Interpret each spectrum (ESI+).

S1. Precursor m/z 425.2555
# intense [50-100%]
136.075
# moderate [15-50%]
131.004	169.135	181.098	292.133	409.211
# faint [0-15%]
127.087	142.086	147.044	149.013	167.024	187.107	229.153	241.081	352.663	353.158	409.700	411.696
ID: Tentative composition C24H33N4O3+. (p = 0.52). RT 4.6 min.
Peaks:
- 127.087 C6H11N2O+
- 136.075 C6H8N4+•
- 142.086 C7H12NO2+
- 169.135 C9H17N2O+
- 181.098 C9H13N2O2+
- 292.133 C17H16N4O+•

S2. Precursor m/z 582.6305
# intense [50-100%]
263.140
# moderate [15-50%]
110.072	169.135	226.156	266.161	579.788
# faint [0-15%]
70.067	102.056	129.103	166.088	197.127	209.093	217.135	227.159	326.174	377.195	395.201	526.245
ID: Fragments with one fitting formula: 166.088 C9H12NO2+, 129.103 C6H13N2O+. RT 4.2 min.

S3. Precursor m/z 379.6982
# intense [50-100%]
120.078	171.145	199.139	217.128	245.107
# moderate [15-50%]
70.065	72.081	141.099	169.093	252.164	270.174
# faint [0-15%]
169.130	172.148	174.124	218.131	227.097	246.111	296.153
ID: Fragments with one fitting formula: 174.124 C7H16N3O2+, 72.081 C4H10N+, 70.065 C4H8N+. Commonly read as 70.065 (proline immonium), though other structures fit. RT 3.9 min.

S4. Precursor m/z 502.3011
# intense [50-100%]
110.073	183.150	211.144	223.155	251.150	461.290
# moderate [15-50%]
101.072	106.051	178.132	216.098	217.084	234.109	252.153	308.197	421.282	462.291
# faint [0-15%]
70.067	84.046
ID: Not annotated. RT 4.2 min.

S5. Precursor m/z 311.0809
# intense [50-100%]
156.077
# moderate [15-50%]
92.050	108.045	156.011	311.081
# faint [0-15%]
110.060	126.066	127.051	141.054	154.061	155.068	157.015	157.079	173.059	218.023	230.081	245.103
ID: [M+H]+ of C12H14N4O4S, probably Sulfadimethoxine, COc1cc(NS(=O)(=O)c2ccc(N)cc2)nc(OC)n1. (p = 0.79). RT 4.3 min.
Peaks:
- 92.050 C6H6N+ (*c1ccc(N)cc1)
- 108.045 C6H6NO+
- 154.061 C6H8N3O2+ (*Nc1cc(OC)nc(OC)n1)
- 156.011 C6H6NO2S+ (*S(=O)(=O)c1ccc(N)cc1)
- 156.077 C6H10N3O2+ (*Nc1cc(OC)nc(OC)n1)
- 218.023 C6H8N3O4S+ (*S(=O)(=O)Nc1cc(OC)nc(OC)n1)
- 311.081 C12H15N4O4S+ (precursor)
Ranked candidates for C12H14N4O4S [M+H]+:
- Sulfadimethoxine, COc1cc(NS(=O)(=O)c2ccc(N)cc2)nc(OC)n1, p=0.79
- sulphamoprine, COc1cc(OC)nc(NS(=O)(=O)c2ccc(N)cc2)n1, p=0.09
- Sulfadoxine, COc1ncnc(NS(=O)(=O)c2ccc(N)cc2)c1OC, p=0.05
- something else, p=0.07

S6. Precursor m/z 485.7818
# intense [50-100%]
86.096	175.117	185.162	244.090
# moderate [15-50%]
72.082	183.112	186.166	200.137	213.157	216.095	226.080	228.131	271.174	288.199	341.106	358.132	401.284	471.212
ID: Fragments with one fitting formula: 72.082 C4H10N+. RT 3.7 min.

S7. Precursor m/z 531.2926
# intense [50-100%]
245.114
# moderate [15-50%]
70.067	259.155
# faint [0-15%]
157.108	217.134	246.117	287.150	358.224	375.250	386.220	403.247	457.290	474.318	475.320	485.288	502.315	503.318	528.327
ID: Ranked ion formulas (unconfirmed): C25H43N2O10+ 0.50. RT 4.2 min.

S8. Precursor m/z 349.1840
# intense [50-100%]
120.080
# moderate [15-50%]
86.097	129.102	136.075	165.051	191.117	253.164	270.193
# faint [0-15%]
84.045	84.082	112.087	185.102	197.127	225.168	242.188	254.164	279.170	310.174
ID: Fragments with one fitting formula: 112.087 C5H10N3+, 86.097 C5H12N+, 84.045 C4H6NO+. Commonly read as 86.097 (leucine or isoleucine immonium), though other structures fit. RT 3.8 min.

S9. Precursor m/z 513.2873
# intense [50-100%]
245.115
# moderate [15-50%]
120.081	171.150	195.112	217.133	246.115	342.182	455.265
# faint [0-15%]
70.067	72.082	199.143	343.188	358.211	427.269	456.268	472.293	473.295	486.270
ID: Fragments with one fitting formula: 171.150 C9H19N2O+, 120.081 C8H10N+. Commonly read as 120.081 (phenylalanine immonium), though other structures fit. RT 4.3 min.

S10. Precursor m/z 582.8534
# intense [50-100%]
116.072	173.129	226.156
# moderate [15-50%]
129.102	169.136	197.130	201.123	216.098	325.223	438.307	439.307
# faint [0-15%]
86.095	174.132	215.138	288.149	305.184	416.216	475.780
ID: Fragments with one fitting formula: 173.129 C8H17N2O2+, 116.072 C5H10NO2+. RT 4.0 min.

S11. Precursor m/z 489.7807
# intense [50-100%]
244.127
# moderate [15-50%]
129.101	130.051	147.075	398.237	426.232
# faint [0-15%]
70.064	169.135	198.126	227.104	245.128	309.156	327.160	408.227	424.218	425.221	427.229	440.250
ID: Fragments with one fitting formula: 169.135 C9H17N2O+, 130.051 C5H8NO3+. RT 3.8 min.

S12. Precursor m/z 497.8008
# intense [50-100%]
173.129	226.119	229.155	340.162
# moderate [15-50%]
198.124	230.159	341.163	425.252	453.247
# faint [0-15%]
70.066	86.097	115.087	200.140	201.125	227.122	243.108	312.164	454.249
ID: Fragments with one fitting formula: 173.129 C8H17N2O2+, 115.087 C5H11N2O+, 86.097 C5H12N+. RT 4.6 min.

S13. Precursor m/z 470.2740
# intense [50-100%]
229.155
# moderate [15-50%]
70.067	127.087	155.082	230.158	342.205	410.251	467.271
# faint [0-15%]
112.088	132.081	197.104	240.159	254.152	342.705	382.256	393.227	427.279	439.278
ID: Fragments with one fitting formula: 155.082 C7H11N2O2+, 132.081 C9H10N+, 127.087 C6H11N2O+, 112.088 C5H10N3+. RT 4.1 min.

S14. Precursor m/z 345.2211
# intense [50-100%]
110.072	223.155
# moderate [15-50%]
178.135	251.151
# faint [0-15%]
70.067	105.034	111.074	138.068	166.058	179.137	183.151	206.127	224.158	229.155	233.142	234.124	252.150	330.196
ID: Reads as magnesium adduct ion (MgC13H34N2O5Na+). (p = 0.51). RT 4.2 min.

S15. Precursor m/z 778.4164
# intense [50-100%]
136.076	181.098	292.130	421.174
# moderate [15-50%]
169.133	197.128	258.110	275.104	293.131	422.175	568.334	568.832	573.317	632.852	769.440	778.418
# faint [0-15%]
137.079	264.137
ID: Tentatively CCC(C)C(N)C(=O)NC(C(=O)NC(Cc1ccc(O)cc1)C(=O)N1CCCC1C(=O)NC(Cc1c[nH]c2ccccc12)C(=O)NC(C(=O)O)C(C)O)C(C)C or a related isomer (C40H55N7O9, [M+H]+). A better scan would help confirm this. (p = 0.51). RT 4.3 min.
Peaks:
- 136.076 C8H10NO+
- 181.098 C9H13N2O2+
- 197.128 C8H15N5O+•
- 264.137 C15H20O4+•
- 292.130 C14H18N3O4+
- 573.317 C29H43N5O7+•
- 778.418 C40H56N7O9+ (precursor)
Ranked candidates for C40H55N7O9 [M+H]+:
- CCC(C)C(N)C(=O)NC(C(=O)NC(Cc1ccc(O)cc1)C(=O)N1CCCC1C(=O)NC(Cc1c[nH]c2ccccc12)C(=O)NC(C(=O)O)C(C)O)C(C)C, p=0.19
- something else, p=0.81

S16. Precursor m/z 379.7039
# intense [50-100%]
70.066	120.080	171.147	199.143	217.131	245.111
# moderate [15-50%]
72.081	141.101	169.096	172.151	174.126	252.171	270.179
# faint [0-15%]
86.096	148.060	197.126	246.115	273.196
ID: Fragments with one fitting formula: 72.081 C4H10N+, 70.066 C4H8N+. Commonly read as 70.066 (proline immonium), though other structures fit. RT 3.9 min.

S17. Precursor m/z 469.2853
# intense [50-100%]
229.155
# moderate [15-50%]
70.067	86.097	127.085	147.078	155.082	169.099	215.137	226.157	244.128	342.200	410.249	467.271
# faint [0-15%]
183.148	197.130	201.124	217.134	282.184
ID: Fragments with one fitting formula: 155.082 C7H11N2O2+, 86.097 C5H12N+. Commonly read as 86.097 (leucine or isoleucine immonium), though other structures fit. RT 4.1 min.

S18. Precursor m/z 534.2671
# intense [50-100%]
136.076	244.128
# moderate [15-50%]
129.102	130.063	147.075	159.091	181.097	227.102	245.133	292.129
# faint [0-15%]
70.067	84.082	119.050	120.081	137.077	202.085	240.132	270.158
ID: Tentative composition C24H36N7O7+. (p = 0.53). RT 3.9 min.
Peaks:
- 119.050 C8H7O+
- 120.081 C8H10N+
- 129.102 C6H13N2O+
- 136.076 C8H10NO+
- 181.097 C9H13N2O2+
- 202.085 C8H8N7+
- 240.132 C6H18N5O5+
- 270.158 C11H20N5O3+

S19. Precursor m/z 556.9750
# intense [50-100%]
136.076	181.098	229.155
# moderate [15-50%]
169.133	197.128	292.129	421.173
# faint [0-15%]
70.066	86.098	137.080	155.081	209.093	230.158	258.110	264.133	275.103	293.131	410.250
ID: Fragments with one fitting formula: 136.076 C8H10NO+, 70.066 C4H8N+. Commonly read as 136.076 (tyrosine immonium), though other structures fit. RT 4.6 min.

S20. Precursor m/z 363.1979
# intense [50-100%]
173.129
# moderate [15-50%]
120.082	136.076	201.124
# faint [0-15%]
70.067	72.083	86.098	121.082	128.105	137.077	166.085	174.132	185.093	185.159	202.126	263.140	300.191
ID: Fragments with one fitting formula: 136.076 C8H10NO+, 120.082 C8H10N+. Commonly read as 136.076 (tyrosine immonium), 120.082 (phenylalanine immonium), though other structures fit. RT 4.5 min.

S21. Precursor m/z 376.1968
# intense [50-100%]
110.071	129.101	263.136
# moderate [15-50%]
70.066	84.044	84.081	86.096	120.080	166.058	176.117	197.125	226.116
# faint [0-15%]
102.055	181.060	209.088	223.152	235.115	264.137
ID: Fragments with one fitting formula: 84.081 C5H10N+, 84.044 C4H6NO+, 70.066 C4H8N+. Commonly read as 84.081 (lysine or pipecolate immonium), 84.044 (glutamate or glutamine fragment), 70.066 (proline immonium), though other structures fit. RT 3.7 min.

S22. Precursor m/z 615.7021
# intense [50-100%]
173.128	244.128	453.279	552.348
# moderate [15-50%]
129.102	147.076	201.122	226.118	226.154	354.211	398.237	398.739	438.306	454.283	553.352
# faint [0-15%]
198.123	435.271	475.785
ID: Unassigned. RT 3.8 min.

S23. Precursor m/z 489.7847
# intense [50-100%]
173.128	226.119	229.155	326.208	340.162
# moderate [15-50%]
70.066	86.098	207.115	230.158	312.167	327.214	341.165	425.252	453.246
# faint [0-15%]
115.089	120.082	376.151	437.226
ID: Fragments with one fitting formula: 120.082 C8H10N+, 70.066 C4H8N+. Commonly read as 70.066 (proline immonium), though other structures fit. RT 4.2 min.

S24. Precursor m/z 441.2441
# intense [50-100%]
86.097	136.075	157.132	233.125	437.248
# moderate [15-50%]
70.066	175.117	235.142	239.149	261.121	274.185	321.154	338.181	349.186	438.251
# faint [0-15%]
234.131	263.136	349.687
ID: Fragments with one fitting formula: 86.097 C5H12N+, 70.066 C4H8N+. Commonly read as 86.097 (leucine or isoleucine immonium), 70.066 (proline immonium), though other structures fit. RT 3.8 min.

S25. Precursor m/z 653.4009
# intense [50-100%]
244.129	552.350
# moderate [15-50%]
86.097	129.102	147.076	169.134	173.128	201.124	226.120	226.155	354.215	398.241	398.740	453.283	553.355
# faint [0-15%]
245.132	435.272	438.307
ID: Fragments with one fitting formula: 169.134 C9H17N2O+, 86.097 C5H12N+. Commonly read as 86.097 (leucine or isoleucine immonium), though other structures fit. RT 4.0 min.

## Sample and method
Source given for the study: food metagenome
Mass spectrometer: maXis
Study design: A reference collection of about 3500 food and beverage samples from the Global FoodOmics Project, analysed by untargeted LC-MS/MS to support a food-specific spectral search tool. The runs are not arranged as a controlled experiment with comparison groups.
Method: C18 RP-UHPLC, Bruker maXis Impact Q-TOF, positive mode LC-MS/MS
Material: food and beverage
Extract: ethanol
Data set: Global Foodomics dataset 3500
